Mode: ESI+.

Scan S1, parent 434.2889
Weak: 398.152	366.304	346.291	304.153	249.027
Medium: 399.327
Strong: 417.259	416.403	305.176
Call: Best ion formula, uncertain: C25H40NO5+. A better scan would help confirm this. tR 406 s.

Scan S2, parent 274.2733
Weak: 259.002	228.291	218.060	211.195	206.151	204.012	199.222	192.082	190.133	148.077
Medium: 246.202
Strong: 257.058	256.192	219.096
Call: Best ion formula, uncertain: C16H36NO2+. Some main peaks are unassigned, so the spectrum may be mixed. tR 399 s.

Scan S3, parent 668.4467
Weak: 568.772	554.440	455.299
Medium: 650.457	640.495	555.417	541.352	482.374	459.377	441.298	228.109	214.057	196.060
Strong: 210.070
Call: The ion is C35H62N3O9+. A better scan would help confirm this. tR 403 s.

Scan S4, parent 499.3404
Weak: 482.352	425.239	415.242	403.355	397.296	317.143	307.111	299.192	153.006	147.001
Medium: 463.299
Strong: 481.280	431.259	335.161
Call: Best ion formula, uncertain: C31H47O5+. A better scan would help confirm this. Some main peaks are unassigned, so the spectrum may be mixed. tR 398 s.

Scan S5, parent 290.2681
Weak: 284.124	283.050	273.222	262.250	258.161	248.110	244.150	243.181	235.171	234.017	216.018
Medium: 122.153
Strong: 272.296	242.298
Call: Best ion formula, uncertain: C16H36NO3+. Some main peaks are unassigned, so the spectrum may be mixed. tR 393 s.

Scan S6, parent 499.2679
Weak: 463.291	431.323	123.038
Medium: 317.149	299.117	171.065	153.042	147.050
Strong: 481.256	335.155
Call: Neutral losses: H2O to 481.256. Best ion formula, uncertain: C29H39O7+. A better scan would help confirm this. Some main peaks are unassigned, so the spectrum may be mixed. tR 388 s.

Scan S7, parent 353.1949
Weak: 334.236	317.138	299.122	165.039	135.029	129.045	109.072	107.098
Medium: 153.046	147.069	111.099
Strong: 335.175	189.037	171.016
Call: The ion is C19H29O6+. A better scan would help confirm this. Some main peaks are unassigned, so the spectrum may be mixed. tR 399 s.

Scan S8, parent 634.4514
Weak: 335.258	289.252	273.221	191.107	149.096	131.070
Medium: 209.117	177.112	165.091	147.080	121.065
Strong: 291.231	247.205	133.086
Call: [M+NH4]+ of C33H60O10; best candidate, uncertain: Nonoxynol-9, CCCCCCCCCc1ccc(OCCOCCOCCOCCOCCOCCOCCOCCOCCO)cc1. Likely class: Phenol ethers. tR 402 s.
Ranked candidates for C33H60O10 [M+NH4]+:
52% Nonoxynol-9, CCCCCCCCCc1ccc(OCCOCCOCCOCCOCCOCCOCCOCCOCCO)cc1
7% CCC(C)CCC(CC)c1ccc(OCCOCCOCCOCCOCCOCCOCCOCCOCCO)cc1
6% CCC(C)CC(C)(CC)c1ccc(OCCOCCOCCOCCOCCOCCOCCOCCOCCO)cc1
5% CCCCCCC(C)(C)c1ccc(OCCOCCOCCOCCOCCOCCOCCOCCOCCO)cc1
30% none of these

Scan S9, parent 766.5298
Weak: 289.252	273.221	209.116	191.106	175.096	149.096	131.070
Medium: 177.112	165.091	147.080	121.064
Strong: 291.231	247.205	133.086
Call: Tentatively CCCCCCCCCc1ccc(OCCOCCOCCOCCOCCOCCOCCOCCOCCOCCOCCOCCO)cc1 or a related isomer (C39H72O13, [M+NH4]+). Likely class: Phenol ethers. tR 382 s.
Ranked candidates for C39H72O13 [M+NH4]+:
36% CCCCCCCCCc1ccc(OCCOCCOCCOCCOCCOCCOCCOCCOCCOCCOCCOCCO)cc1
4% CCC(C)CCC(CC)c1ccc(OCCOCCOCCOCCOCCOCCOCCOCCOCCOCCOCCOCCO)cc1
3% CCCCCCC(C)(C)c1ccc(OCCOCCOCCOCCOCCOCCOCCOCCOCCOCCOCCOCCO)cc1
57% none of these

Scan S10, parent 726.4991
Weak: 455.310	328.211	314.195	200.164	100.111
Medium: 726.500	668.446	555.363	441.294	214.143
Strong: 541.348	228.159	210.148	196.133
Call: Best ion formula, uncertain: C37H68N5O9+. Another ion of the same compound would help confirm this. tR 407 s.

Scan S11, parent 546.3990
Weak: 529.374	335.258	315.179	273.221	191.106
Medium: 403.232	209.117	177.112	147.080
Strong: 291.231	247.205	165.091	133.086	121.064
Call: Tentatively CCCCCCCCCc1ccc(OCCOCCOCCOCCOCCOCCOCCO)cc1 or a related isomer (C29H52O8, [M+NH4]+). tR 409 s.
Ranked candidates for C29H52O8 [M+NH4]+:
21% CCCCCCCCCc1ccc(OCCOCCOCCOCCOCCOCCOCCO)cc1
17% CCCCCCC(C)(C)c1ccc(OCCOCCOCCOCCOCCOCCOCCO)cc1
62% none of these

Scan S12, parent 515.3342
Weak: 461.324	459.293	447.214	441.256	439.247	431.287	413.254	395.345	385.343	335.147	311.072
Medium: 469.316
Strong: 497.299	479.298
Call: The ion is C31H47O6+. A better scan would help confirm this. Some main peaks are unassigned, so the spectrum may be mixed. tR 398 s.

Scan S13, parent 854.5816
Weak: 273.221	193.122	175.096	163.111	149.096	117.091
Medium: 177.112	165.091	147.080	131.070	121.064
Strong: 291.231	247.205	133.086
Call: Tentatively CCCCCCCCCc1ccc(OCCOCCOCCOCCOCCOCCOCCOCCOCCOCCOCCOCCOCCOCCO)cc1 or a related isomer (C43H80O15, [M+NH4]+). Likely class: Phenol ethers. tR 386 s.
Ranked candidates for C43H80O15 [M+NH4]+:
23% CCCCCCCCCc1ccc(OCCOCCOCCOCCOCCOCCOCCOCCOCCOCCOCCOCCOCCOCCO)cc1
4% CCC(C)CCC(CC)c1ccc(OCCOCCOCCOCCOCCOCCOCCOCCOCCOCCOCCOCCOCCOCCO)cc1
3% CCCCCCC(C)(C)c1ccc(OCCOCCOCCOCCOCCOCCOCCOCCOCCOCCOCCOCCOCCOCCO)cc1
70% none of these

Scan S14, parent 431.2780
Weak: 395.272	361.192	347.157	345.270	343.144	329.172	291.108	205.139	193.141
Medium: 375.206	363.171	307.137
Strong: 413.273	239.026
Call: Best ion formula, uncertain: C26H39O5+. A better scan would help confirm this. Some main peaks are unassigned, so the spectrum may be mixed. tR 392 s.

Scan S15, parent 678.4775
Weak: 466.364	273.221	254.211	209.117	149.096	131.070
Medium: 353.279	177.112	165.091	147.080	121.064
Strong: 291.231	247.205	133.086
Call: Tentatively CCCCCCCCCc1ccc(OCCOCCOCCOCCOCCOCCOCCOCCOCCOCCO)cc1 or a related isomer (C35H64O11, [M+NH4]+). tR 391 s.
Ranked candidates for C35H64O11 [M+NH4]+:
34% CCCCCCCCCc1ccc(OCCOCCOCCOCCOCCOCCOCCOCCOCCOCCO)cc1
6% CC(C)CC(C)CC(C)c1ccc(OCCOCCOCCOCCOCCOCCOCCOCCOCCOCCO)cc1
6% CCC(C)CCC(CC)c1ccc(OCCOCCOCCOCCOCCOCCOCCOCCOCCOCCO)cc1
4% CCCCCCC(C)(C)c1ccc(OCCOCCOCCOCCOCCOCCOCCOCCOCCOCCO)cc1
3% CC(C)CCCCCCc1ccc(OCCOCCOCCOCCOCCOCCOCCOCCOCCOCCO)cc1
47% none of these

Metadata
Source given for the study: soil microbial community
Acquired on: LTQ Orbitrap Velos Pro
Preparation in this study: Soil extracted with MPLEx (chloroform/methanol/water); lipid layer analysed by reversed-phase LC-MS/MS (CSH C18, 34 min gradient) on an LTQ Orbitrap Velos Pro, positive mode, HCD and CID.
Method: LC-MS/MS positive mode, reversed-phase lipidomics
Material: arid grassland soil
Time: 180 min after wet-up
Treatment: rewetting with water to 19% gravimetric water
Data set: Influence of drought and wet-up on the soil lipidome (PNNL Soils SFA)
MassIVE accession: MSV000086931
